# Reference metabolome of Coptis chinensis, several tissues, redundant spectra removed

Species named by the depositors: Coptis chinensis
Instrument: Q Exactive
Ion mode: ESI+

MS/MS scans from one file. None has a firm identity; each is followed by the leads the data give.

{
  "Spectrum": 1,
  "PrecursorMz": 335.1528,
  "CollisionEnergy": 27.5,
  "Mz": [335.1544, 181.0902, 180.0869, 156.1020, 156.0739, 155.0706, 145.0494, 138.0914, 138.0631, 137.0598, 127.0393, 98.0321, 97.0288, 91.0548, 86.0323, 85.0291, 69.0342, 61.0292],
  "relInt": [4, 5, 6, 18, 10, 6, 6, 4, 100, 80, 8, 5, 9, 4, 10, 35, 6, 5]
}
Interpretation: Fragments with one fitting formula: 156.1020 C8H14NO2+, 155.0706 C8H11O3+, 127.0393 C6H7O3+, 97.0288 C5H5O2+, 85.0291 C4H5O2+, 69.0342 C4H5O+.

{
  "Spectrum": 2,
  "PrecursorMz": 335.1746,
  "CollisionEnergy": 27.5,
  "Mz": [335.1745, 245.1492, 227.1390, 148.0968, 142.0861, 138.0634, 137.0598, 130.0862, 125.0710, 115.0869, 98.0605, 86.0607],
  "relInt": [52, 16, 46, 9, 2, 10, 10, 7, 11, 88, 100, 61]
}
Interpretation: Fragments with one fitting formula: 148.0968 C6H14NO3+, 130.0862 C6H12NO2+, 125.0710 C6H9N2O+, 115.0869 C5H11N2O+, 98.0605 C5H8NO+, 86.0607 C4H8NO+. Formula candidates: C21H23N2O2+ (61% of fragment height).

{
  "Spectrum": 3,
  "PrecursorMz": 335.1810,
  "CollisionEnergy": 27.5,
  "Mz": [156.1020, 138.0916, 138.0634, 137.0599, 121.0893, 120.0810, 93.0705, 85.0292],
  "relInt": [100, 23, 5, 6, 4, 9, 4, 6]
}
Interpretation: Formula candidates: C14H27N2O7+ (92% of fragment height). If C14H27N2O7+: fragment formulas: 156.1020 C8H14NO2+, 138.0916 C8H12NO+, 137.0599 C8H9O2+, 120.0810 C8H10N+, 85.0292 C4H5O2+.

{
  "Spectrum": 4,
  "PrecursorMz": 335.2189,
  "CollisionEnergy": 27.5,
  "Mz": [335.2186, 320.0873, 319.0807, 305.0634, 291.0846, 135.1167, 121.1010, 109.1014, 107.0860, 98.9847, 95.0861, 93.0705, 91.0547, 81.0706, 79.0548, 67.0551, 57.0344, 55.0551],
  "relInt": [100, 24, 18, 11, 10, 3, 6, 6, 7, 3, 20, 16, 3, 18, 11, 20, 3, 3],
  "annotation": ["C18H32NaO4+ precursor", "", "", "", "", "C10H15+", "C9H13+", "C8H13+", "C8H11+", "", "C7H11+", "C7H9+", "C7H7+", "C6H9+", "C6H7+", "C5H7+", "C3H5O+", "C4H7+"]
}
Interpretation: Likely formula C18H32O4 ([M+Na]+, ion C18H32NaO4+). Confidence 0.71.

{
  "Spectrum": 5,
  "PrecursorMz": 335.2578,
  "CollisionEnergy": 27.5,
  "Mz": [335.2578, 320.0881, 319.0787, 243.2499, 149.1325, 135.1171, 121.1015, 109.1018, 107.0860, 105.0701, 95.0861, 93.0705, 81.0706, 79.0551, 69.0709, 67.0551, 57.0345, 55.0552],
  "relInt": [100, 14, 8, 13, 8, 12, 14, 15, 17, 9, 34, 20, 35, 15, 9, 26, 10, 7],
  "annotation": ["C21H35O3+ precursor", "", "", "", "C11H17+", "C10H15+", "C9H13+", "C8H13+", "C8H11+", "C8H9+", "C7H11+", "C7H9+", "C6H9+", "C6H7+", "C5H9+", "C5H7+", "C3H5O+", "C4H7+"]
}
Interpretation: A weak lead: MG 18:3, C21H36O4, [M+H-H2O]+. Confidence 0.58.

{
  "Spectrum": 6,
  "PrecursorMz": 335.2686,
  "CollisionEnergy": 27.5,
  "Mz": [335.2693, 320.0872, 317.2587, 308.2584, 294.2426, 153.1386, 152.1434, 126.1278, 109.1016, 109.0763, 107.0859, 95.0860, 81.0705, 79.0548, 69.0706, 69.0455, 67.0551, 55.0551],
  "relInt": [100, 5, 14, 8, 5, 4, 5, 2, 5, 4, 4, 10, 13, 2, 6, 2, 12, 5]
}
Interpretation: Neutral losses: H2O to 317.2587, HCN to 308.2584. Fragments with one fitting formula: 153.1386 C9H17N2+, 152.1434 C10H18N+, 126.1278 C8H16N+, 109.1016 C8H13+, 109.0763 C6H9N2+, 107.0859 C8H11+, 95.0860 C7H11+, 81.0705 C6H9+, 79.0548 C6H7+.

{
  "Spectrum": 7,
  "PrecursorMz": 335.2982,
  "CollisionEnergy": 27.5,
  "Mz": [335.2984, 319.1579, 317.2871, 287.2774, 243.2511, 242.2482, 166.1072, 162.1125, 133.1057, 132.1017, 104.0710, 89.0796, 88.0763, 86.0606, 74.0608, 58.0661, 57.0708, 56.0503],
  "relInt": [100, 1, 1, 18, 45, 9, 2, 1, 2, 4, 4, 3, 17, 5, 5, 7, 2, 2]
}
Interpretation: Fragments with one fitting formula: 132.1017 C6H14NO2+, 104.0710 C4H10NO2+, 88.0763 C4H10NO+, 86.0606 C4H8NO+.

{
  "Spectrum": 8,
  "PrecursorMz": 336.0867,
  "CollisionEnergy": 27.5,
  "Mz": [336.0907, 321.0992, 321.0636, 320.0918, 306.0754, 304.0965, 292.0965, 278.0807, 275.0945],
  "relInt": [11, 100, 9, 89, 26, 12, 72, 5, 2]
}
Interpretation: The ion is C19H14NO5+.

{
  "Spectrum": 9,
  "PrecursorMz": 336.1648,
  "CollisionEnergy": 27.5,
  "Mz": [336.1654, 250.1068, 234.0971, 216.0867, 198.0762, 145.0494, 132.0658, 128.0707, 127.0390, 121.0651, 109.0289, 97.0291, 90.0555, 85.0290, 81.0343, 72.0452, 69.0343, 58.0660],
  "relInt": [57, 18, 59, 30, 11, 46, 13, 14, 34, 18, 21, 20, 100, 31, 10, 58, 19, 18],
  "annotation": ["C14H26NO8+ precursor", "C13H16NO4+ loss of CH10O4", "C9H16NO6+", "C9H14NO5+", "", "C6H9O4+", "C5H10NO3+", "C6H10NO2+", "C6H7O3+", "C8H9O+", "C6H5O2+", "C5H5O2+", "C3H8NO2+", "C4H5O2+", "C5H5O+", "C3H6NO+", "C4H5O+", "C3H8N+"]
}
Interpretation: Ion formula probably C14H26NO8+. Confidence 0.87.

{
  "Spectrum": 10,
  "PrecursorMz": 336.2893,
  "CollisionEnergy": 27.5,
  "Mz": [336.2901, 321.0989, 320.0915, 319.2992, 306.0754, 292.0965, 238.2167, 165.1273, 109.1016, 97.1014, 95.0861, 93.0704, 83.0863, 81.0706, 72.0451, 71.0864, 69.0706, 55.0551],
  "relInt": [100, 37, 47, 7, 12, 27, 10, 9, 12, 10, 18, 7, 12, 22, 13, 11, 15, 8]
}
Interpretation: Fragments with one fitting formula: 165.1273 C11H17O+, 109.1016 C8H13+, 97.1014 C7H13+, 95.0861 C7H11+, 93.0704 C7H9+, 81.0706 C6H9+.

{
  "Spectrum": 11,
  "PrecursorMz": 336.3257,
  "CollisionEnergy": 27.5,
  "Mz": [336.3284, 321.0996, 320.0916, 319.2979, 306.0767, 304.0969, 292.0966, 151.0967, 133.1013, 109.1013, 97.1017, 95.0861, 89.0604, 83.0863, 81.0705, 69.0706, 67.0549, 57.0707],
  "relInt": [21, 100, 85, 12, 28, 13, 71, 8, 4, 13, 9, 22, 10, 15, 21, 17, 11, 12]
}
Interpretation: Fragments with one fitting formula: 109.1013 C8H13+, 97.1017 C7H13+, 95.0861 C7H11+, 89.0604 C4H9O2+, 81.0705 C6H9+, 69.0706 C5H9+, 67.0549 C5H7+.

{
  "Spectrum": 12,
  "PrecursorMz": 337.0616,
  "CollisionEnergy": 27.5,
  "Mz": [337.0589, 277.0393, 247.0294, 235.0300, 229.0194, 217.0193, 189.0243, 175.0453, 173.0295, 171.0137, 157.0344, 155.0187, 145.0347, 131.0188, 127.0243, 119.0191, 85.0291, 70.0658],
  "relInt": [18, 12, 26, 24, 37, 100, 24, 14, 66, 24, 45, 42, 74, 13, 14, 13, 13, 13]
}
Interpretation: Fragments with one fitting formula: 85.0291 C4H5O2+, 70.0658 C4H8N+.

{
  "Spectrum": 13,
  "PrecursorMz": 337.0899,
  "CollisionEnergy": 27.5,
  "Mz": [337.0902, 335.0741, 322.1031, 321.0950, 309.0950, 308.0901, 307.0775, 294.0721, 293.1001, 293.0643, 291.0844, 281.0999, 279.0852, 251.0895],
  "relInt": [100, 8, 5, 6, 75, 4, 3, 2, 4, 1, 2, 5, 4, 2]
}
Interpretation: Neutral losses: CO to 309.0950. Formula candidates: C14H18NaO8+ (81% of fragment height).

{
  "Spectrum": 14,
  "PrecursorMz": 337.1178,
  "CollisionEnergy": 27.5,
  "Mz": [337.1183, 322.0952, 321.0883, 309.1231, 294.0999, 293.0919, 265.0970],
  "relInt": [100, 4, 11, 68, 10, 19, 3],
  "annotation": ["C19H17N2O4+ precursor", "", "C18H13N2O4+ loss of CH4", "C18H17N2O3+ loss of CO", "C17H14N2O3+•", "C17H13N2O3+ loss of C2H4O", ""]
}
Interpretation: Likely formula C19H16N2O4 ([M+H]+, ion C19H17N2O4+). Confidence 0.73.

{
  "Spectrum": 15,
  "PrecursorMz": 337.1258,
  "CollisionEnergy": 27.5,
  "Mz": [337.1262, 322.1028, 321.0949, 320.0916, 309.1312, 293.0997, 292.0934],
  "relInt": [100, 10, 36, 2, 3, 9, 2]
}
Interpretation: Not annotated.

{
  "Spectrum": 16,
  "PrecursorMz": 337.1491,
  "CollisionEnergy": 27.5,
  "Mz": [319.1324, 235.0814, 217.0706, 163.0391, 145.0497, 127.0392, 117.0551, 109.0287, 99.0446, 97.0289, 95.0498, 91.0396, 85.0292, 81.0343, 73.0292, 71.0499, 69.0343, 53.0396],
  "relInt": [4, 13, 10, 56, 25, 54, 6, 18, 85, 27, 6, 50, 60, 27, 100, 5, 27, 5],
  "annotation": ["", "C9H15O7+", "C9H13O6+", "C9H7O3+", "C6H9O4+", "C6H7O3+", "C5H9O3+", "C6H5O2+", "C5H7O2+", "C5H5O2+", "C6H7O+", "C3H7O3+", "C4H5O2+", "C5H5O+", "C3H5O2+", "C4H7O+", "C4H5O+", "C4H5+"]
}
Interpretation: Likely formula C14H24O9 ([M+H]+, ion C14H25O9+). Confidence 0.86.

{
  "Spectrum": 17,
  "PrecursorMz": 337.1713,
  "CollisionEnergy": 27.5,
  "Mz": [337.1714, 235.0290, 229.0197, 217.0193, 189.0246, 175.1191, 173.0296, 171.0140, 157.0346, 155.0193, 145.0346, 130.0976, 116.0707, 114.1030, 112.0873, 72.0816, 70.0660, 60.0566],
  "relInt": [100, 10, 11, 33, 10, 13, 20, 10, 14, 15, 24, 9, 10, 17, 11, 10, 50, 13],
  "annotation": ["C12H25N4O7+ precursor", "", "", "", "", "C6H15N4O2+", "", "C4H3N4O4+", "C3H9O7+", "", "", "C5H12N3O+", "C5H10NO2+", "C5H12N3+", "C5H10N3+", "C4H10N+", "C4H8N+", ""]
}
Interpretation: Ion formula probably C12H25N4O7+. Confidence 0.84.
Candidates for C12H24N4O7 [M+H]+, with the chance of each: NC(N)=NCCCC(NCC(=O)C(O)C(O)C(O)CO)C(=O)O (15%); N2-Fructopyranosylarginine, N=C(N)NCCCC(NCC1(O)OCC(O)C(O)C1O)C(=O)O (14%); NC(N)=NCCCC(N)C(=O)OCC1OC(O)C(O)C(O)C1O (11%); NC(N)=NCCCC(N)C(=O)OCC(=O)C(O)C(O)C(O)CO (3%); NC(N)=NCCCC(NC1(CO)OC(CO)C(O)C1O)C(=O)O (3%); not listed (54%)

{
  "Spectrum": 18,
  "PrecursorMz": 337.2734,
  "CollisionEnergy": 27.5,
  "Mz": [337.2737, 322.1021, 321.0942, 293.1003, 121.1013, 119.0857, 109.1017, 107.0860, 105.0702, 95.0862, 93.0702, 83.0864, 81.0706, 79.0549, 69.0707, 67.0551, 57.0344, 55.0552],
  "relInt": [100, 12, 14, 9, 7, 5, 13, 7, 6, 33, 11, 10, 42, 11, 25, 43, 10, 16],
  "annotation": ["C21H37O3+ precursor", "", "", "", "C9H13+", "C9H11+", "C8H13+", "C8H11+", "C8H9+", "C7H11+", "C7H9+", "C6H11+", "C6H9+", "C6H7+", "C5H9+", "C5H7+", "C3H5O+", "C4H7+"]
}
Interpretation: A weak lead: MG 18:2, C21H38O4, [M+H-H2O]+. Confidence 0.69.

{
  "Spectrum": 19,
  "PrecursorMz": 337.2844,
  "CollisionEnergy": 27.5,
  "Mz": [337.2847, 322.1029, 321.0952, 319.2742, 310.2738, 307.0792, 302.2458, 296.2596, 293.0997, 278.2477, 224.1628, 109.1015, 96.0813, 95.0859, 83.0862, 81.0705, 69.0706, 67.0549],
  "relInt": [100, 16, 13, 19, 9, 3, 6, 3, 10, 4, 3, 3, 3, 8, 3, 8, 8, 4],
  "annotation": ["C20H37N2O2+ precursor", "", "", "C20H35N2O+ loss of H2O", "C19H36NO2+ loss of HCN", "", "", "C18H34NO2+ loss of C2H3N", "", "C18H32NO+ loss of C2H5NO", "", "C8H13+", "C6H10N+", "C7H11+", "C6H11+", "C6H9+", "C5H9+", "C5H7+"]
}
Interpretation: Ion formula probably C20H37N2O2+. Confidence 0.65.

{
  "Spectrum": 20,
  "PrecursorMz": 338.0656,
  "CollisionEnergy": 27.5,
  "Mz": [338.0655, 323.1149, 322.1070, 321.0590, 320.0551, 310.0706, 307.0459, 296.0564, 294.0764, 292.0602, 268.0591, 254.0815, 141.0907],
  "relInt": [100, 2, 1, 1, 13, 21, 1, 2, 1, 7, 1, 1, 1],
  "annotation": ["C18H12NO6+ precursor", "", "", "", "C18H10NO5+ loss of H2O", "C17H12NO5+ loss of CO", "", "C16H10NO5+ loss of C2H2O", "", "C17H10NO4+ loss of CH2O2", "", "C15H12NO3+ loss of C3O3", ""]
}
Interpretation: Likely formula C18H11NO6 ([M+H]+, ion C18H12NO6+). Confidence 0.86.

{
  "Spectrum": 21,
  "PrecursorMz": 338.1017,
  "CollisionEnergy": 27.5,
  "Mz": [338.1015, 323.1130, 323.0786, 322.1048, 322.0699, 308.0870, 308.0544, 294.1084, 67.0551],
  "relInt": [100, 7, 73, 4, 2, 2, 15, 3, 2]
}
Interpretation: Formula candidates: C19H16NO5+ (61% of fragment height); C11H20N3O7S+ (65% of fragment height). If right, neutral C19H15NO5, [M+H]+.

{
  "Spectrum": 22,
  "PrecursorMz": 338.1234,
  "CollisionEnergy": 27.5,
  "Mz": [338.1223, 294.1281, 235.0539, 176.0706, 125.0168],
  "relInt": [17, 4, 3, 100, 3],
  "annotation": ["C16H20NO7+ precursor", "", "", "C10H10NO2+", ""]
}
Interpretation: Ion formula probably C16H20NO7+. Confidence 0.69.
Candidates for C16H19NO7 [M+H]+, with the chance of each: COc1ccc2nccc(OC3OC(CO)C(O)C(O)C3O)c2c1 (20%); CC(=O)c1cn(OC2OC(CO)C(O)C(O)C2O)c2ccccc12 (5%); COc1ccc2c(OC3OC(CO)C(O)C(O)C3O)ccnc2c1 (3%); not listed (72%)

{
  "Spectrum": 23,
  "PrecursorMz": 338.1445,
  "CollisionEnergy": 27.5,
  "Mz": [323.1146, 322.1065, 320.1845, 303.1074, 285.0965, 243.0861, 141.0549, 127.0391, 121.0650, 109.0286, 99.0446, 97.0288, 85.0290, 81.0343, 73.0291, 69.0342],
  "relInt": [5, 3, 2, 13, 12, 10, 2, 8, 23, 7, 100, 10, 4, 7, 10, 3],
  "annotation": ["", "", "", "C13H19O8+ loss of H2O + NH3", "C13H17O7+ loss of 2 H2O + NH3", "C11H15O6+ loss of C2H9NO3", "", "C6H7O3+", "C8H9O+", "C6H5O2+", "C5H7O2+", "C5H5O2+", "", "C5H5O+", "C3H5O2+", ""]
}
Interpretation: Ion formula probably C13H24NO9+. Confidence 0.86.

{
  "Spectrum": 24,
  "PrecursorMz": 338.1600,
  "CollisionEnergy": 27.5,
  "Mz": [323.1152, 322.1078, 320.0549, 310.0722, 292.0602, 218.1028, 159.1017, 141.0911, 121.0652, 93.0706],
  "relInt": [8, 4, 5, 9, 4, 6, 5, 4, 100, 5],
  "annotation": ["", "", "", "", "", "C9H16NO5+", "C8H15O3+", "", "C8H9O+", "C7H9+"]
}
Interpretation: Ion formula probably C17H24NO6+. Confidence 0.75.

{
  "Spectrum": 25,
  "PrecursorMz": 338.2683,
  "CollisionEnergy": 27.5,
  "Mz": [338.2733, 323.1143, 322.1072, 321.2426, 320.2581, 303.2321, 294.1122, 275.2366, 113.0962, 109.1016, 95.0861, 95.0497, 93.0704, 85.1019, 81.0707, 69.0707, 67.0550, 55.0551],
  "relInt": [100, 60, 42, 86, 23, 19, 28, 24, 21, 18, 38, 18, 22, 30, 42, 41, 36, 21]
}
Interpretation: Neutral losses: NH3 to 321.2426, H2O to 320.2581, H2O + NH3 to 303.2321. Fragments with one fitting formula: 113.0962 C7H13O+, 109.1016 C8H13+, 95.0861 C7H11+, 95.0497 C6H7O+, 93.0704 C7H9+, 85.1019 C6H13+.
